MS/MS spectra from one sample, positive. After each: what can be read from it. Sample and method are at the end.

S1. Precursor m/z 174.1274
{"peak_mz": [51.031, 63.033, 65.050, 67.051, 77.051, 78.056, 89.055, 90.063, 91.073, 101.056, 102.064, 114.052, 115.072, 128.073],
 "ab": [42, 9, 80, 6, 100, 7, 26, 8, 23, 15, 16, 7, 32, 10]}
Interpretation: The ion is C12H16N+. A better scan would help confirm this. Some main peaks are unassigned, so the spectrum may be mixed. tR 2.6 min.

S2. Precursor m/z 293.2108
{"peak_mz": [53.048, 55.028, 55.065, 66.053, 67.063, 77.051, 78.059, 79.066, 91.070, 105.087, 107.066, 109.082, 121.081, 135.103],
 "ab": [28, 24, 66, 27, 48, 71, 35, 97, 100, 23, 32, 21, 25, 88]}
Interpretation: The ion is C18H29O3+. A better scan would help confirm this. Some main peaks are unassigned, so the spectrum may be mixed. tR 2.6 min.

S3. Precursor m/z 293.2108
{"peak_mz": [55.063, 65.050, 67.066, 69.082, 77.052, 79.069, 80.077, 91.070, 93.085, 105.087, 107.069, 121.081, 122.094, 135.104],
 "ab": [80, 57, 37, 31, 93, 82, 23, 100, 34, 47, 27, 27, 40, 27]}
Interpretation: The ion is C18H29O3+. A better scan would help confirm this. Some main peaks are unassigned, so the spectrum may be mixed. tR 2.6 min.

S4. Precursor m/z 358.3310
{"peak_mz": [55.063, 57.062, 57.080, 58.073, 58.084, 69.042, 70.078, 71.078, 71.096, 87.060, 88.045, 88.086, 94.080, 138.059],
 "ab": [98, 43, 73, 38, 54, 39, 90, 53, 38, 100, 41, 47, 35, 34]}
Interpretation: Best ion formula, uncertain: C21H44NO3+. A better scan would help confirm this. Some main peaks are unassigned, so the spectrum may be mixed. tR 2.6 min.

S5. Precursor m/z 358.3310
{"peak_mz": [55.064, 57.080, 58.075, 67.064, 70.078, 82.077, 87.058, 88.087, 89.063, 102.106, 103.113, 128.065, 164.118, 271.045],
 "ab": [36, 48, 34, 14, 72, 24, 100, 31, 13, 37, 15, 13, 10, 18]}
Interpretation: The ion is C21H44NO3+. A better scan would help confirm this. Some main peaks are unassigned, so the spectrum may be mixed. tR 2.6 min.

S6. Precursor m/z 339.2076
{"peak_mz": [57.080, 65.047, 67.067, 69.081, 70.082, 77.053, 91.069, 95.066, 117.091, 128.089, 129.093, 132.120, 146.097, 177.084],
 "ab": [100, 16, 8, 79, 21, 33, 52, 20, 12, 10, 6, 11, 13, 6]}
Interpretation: Best ion formula, uncertain: C21H27N2O2+. A better scan would help confirm this. Some main peaks are unassigned, so the spectrum may be mixed. tR 2.6 min.

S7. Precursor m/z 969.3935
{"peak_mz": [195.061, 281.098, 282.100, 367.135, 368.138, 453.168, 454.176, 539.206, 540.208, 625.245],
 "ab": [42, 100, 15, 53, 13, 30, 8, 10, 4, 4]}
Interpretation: Likely formula C44H66O22 ([M+Na]+, ion C44H66NaO22+). (p = 0.89). tR 2.6 min.
Ranked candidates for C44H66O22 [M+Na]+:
- CC1CC(=O)OC(C)CC(=O)OC(C)CC(=O)OC(C)CC(=O)OC(C)CC(=O)OC(C)CC(=O)OC(C)CC(=O)OC(C)CC(=O)OC(C)CC(=O)OC(C)CC(=O)OC(C)CC(=O)O1 (in silico) 0.20
- not listed 0.80
Annotated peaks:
- 195.061: C8H12NaO4+

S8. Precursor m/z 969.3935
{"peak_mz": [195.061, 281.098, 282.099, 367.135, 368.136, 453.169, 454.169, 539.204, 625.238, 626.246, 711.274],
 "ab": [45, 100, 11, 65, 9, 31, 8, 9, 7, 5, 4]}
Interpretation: Likely formula C44H66O22 ([M+Na]+, ion C44H66NaO22+). (p = 0.89). tR 2.6 min.
Ranked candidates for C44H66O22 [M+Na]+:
- CC1CC(=O)OC(C)CC(=O)OC(C)CC(=O)OC(C)CC(=O)OC(C)CC(=O)OC(C)CC(=O)OC(C)CC(=O)OC(C)CC(=O)OC(C)CC(=O)OC(C)CC(=O)OC(C)CC(=O)O1 (in silico) 0.20
- not listed 0.80
Annotated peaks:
- 195.061: C8H12NaO4+
- 539.204: C24H36NaO12+
- 625.238: C26H41O17+

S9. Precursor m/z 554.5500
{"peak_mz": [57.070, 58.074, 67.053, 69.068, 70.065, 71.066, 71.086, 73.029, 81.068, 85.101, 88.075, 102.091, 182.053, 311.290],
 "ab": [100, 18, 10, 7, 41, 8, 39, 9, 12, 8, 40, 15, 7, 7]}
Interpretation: Best ion formula, uncertain: C35H72NO3+. (p = 0.88). tR 2.6 min.
Annotated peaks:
- 57.070: C4H9+
- 67.053: C5H7+
- 71.086: C5H11+
- 73.029: C3H5O2+
- 85.101: C6H13+
- 311.290: C20H39O2+

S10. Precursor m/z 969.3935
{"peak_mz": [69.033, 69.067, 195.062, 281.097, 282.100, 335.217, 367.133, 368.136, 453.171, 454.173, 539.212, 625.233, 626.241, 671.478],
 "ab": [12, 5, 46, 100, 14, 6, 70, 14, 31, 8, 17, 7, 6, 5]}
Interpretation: Likely formula C44H66O22 ([M+Na]+, ion C44H66NaO22+). (p = 0.86). tR 2.6 min.
Ranked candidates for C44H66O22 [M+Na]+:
- CC1CC(=O)OC(C)CC(=O)OC(C)CC(=O)OC(C)CC(=O)OC(C)CC(=O)OC(C)CC(=O)OC(C)CC(=O)OC(C)CC(=O)OC(C)CC(=O)OC(C)CC(=O)OC(C)CC(=O)O1 (in silico) 0.20
- not listed 0.80
Annotated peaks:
- 69.033: C4H5O+
- 195.062: C8H12NaO4+

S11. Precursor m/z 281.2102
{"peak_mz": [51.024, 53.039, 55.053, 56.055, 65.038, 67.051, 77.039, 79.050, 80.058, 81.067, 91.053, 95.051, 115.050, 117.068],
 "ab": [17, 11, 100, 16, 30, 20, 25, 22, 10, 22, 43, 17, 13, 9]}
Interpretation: Best ion formula, uncertain: C17H29O3+. (p = 0.70). tR 2.6 min.
Ranked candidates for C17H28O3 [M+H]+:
- Dihydropanaxacol, CCCCCCCC(O)C(O)CC#CC#CC(O)CC 0.11
- not listed 0.89
Annotated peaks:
- 51.024: C4H3+
- 53.039: C4H5+
- 55.053: C4H7+
- 65.038: C5H5+
- 77.039: C6H5+
- 91.053: C7H7+

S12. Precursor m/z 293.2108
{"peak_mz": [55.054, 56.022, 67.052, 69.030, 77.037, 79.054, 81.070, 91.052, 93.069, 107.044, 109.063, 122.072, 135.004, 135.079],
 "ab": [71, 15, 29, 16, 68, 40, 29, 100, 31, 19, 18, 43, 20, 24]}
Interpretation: Likely formula C18H28O3 ([M+H]+, ion C18H29O3+). (p = 0.81). tR 2.6 min.
Annotated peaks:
- 55.054: C4H7+
- 77.037: C6H5+
- 79.054: C6H7+
- 81.070: C6H9+
- 91.052: C7H7+
- 93.069: C7H9+
- 109.063: C7H9O+
- 135.079: C9H11O+

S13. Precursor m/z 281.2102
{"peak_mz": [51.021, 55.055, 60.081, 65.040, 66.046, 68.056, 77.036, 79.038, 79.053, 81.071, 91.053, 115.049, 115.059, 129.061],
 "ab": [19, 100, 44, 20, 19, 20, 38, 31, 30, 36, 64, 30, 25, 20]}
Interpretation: Best ion formula, uncertain: C17H29O3+. (p = 0.86). tR 2.6 min.
Annotated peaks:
- 51.021: C4H3+
- 55.055: C4H7+
- 65.040: C5H5+
- 79.038: C2H7O3+
- 79.053: C6H7+
- 81.071: C6H9+
- 91.053: C7H7+

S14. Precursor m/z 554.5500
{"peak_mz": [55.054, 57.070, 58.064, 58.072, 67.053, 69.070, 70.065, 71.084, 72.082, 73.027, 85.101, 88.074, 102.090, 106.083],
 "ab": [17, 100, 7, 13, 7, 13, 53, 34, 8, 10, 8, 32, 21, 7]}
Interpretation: Best ion formula, uncertain: C35H72NO3+. (p = 0.88). tR 2.6 min.
Annotated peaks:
- 55.054: C4H7+
- 57.070: C4H9+
- 67.053: C5H7+
- 69.070: C5H9+
- 71.084: C5H11+
- 73.027: C3H5O2+
- 85.101: C6H13+

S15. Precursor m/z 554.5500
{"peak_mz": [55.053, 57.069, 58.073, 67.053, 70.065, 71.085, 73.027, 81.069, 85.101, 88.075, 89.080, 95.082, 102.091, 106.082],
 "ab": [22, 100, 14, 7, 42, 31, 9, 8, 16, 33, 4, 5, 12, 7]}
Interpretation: Best ion formula, uncertain: C35H72NO3+. (p = 0.88). tR 2.7 min.
Annotated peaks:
- 55.053: C4H7+
- 57.069: C4H9+
- 67.053: C5H7+
- 71.085: C5H11+
- 73.027: C3H5O2+
- 81.069: C6H9+
- 85.101: C6H13+

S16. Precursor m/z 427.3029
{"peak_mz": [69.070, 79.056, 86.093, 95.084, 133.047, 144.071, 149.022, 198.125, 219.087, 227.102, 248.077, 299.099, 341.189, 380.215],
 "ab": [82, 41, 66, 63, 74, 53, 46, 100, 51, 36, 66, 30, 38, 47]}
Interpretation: Low-mass fragments fit 69.070 C5H9+. tR 2.7 min.

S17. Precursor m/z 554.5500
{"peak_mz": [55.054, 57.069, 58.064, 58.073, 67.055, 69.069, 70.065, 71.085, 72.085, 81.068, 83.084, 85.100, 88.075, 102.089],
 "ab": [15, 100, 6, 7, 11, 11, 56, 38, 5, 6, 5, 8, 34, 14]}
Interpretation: Best ion formula, uncertain: C35H72NO3+. (p = 0.88). tR 2.7 min.
Annotated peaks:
- 55.054: C4H7+
- 57.069: C4H9+
- 67.055: C5H7+
- 69.069: C5H9+
- 71.085: C5H11+
- 83.084: C6H11+
- 85.100: C6H13+

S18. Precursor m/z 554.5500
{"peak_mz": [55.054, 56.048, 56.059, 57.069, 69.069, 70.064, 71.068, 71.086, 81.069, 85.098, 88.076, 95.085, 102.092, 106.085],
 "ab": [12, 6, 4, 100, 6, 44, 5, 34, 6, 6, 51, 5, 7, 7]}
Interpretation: Best ion formula, uncertain: C35H72NO3+. (p = 0.88). tR 2.7 min.
Annotated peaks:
- 55.054: C4H7+
- 57.069: C4H9+
- 69.069: C5H9+
- 71.086: C5H11+
- 81.069: C6H9+
- 95.085: C7H11+

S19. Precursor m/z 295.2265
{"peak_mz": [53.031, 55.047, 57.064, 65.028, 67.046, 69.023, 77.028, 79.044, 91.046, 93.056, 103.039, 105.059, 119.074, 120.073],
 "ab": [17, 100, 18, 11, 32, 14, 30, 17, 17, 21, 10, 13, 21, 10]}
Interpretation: The ion is C18H31O3+. A better scan would help confirm this. Some main peaks are unassigned, so the spectrum may be mixed. tR 2.7 min.

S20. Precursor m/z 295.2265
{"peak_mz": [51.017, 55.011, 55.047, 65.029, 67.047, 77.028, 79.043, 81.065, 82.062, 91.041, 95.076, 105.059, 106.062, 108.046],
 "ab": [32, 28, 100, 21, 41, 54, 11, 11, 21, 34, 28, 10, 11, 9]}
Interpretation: The ion is C18H31O3+. A better scan would help confirm this. Some main peaks are unassigned, so the spectrum may be mixed. tR 2.7 min.

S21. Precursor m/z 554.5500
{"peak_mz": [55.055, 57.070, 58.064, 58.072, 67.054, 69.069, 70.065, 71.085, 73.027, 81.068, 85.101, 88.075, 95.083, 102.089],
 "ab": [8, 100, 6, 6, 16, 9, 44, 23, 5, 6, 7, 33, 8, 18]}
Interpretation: Best ion formula, uncertain: C35H72NO3+. (p = 0.88). tR 2.8 min.
Annotated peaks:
- 55.055: C4H7+
- 57.070: C4H9+
- 67.054: C5H7+
- 69.069: C5H9+
- 71.085: C5H11+
- 73.027: C3H5O2+
- 81.068: C6H9+
- 85.101: C6H13+

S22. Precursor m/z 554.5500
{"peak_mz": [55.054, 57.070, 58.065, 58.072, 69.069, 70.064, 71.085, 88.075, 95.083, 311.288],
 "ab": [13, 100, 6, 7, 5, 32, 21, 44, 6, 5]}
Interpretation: Best ion formula, uncertain: C35H72NO3+. (p = 0.88). tR 2.8 min.
Annotated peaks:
- 55.054: C4H7+
- 57.070: C4H9+
- 69.069: C5H9+
- 71.085: C5H11+

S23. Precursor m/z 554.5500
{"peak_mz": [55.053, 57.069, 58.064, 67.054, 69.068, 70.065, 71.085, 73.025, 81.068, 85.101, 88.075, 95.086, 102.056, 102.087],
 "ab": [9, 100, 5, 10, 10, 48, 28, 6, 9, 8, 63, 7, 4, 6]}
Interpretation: Best ion formula, uncertain: C35H72NO3+. (p = 0.88). tR 2.8 min.
Annotated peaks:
- 55.053: C4H7+
- 57.069: C4H9+
- 67.054: C5H7+
- 71.085: C5H11+
- 85.101: C6H13+
- 95.086: C7H11+

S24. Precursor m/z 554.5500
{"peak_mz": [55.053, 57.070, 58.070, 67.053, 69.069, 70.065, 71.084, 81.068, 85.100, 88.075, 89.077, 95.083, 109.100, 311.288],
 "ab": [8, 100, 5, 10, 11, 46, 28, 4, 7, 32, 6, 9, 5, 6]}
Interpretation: Best ion formula, uncertain: C35H72NO3+. (p = 0.88). tR 2.8 min.
Annotated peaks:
- 55.053: C4H7+
- 57.070: C4H9+
- 67.053: C5H7+
- 69.069: C5H9+
- 71.084: C5H11+
- 85.100: C6H13+
- 109.100: C8H13+

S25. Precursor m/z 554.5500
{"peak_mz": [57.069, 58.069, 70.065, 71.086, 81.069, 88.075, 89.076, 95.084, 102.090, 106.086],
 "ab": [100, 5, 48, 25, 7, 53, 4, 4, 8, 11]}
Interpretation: Best ion formula, uncertain: C35H72NO3+. (p = 0.88). tR 2.8 min.
Annotated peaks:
- 57.069: C4H9+
- 71.086: C5H11+
- 81.069: C6H9+
- 95.084: C7H11+

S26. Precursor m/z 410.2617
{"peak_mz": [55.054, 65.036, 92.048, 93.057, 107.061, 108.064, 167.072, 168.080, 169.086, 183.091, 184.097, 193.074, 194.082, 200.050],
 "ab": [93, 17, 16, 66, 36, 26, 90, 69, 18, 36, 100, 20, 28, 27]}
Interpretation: Best ion formula, uncertain: C25H36N3S+. (p = 0.78). tR 2.9 min.
Annotated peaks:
- 55.054: C4H7+
- 92.048: C6H6N+
- 107.061: C6H7N2+
- 168.080: C12H10N+
- 183.091: C12H11N2+
- 193.074: C13H9N2+

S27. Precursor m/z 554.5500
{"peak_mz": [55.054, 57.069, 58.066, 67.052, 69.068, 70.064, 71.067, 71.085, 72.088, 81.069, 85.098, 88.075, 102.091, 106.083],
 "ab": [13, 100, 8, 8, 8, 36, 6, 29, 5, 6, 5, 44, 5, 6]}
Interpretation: Best ion formula, uncertain: C35H72NO3+. (p = 0.88). tR 2.9 min.
Annotated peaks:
- 55.054: C4H7+
- 57.069: C4H9+
- 69.068: C5H9+
- 71.085: C5H11+
- 81.069: C6H9+

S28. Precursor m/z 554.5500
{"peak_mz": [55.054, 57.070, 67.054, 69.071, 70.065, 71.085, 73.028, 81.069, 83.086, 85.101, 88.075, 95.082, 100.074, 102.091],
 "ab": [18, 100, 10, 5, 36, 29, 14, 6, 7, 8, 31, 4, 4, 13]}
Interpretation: Best ion formula, uncertain: C35H72NO3+. (p = 0.88). tR 2.9 min.
Annotated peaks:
- 55.054: C4H7+
- 57.070: C4H9+
- 67.054: C5H7+
- 69.071: C5H9+
- 71.085: C5H11+
- 73.028: C3H5O2+
- 81.069: C6H9+
- 83.086: C6H11+
- 85.101: C6H13+

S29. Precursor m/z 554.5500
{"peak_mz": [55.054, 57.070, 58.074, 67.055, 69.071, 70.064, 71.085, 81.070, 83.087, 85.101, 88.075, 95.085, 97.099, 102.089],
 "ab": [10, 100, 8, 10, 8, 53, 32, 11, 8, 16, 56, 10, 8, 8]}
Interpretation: Best ion formula, uncertain: C35H72NO3+. (p = 0.88). tR 2.9 min.
Annotated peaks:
- 55.054: C4H7+
- 57.070: C4H9+
- 67.055: C5H7+
- 71.085: C5H11+
- 81.070: C6H9+
- 83.087: C6H11+
- 85.101: C6H13+
- 95.085: C7H11+

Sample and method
Species: Antarctic bacteria
MS platform: Agilent QTOF
Preparation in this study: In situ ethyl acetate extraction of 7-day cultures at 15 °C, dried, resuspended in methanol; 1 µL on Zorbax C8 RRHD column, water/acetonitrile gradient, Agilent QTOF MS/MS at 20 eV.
Medium: IMA
Dataset: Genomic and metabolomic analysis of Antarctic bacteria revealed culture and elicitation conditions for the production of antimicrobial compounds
Keywords: Metabolome, Antarctic, Bacteria
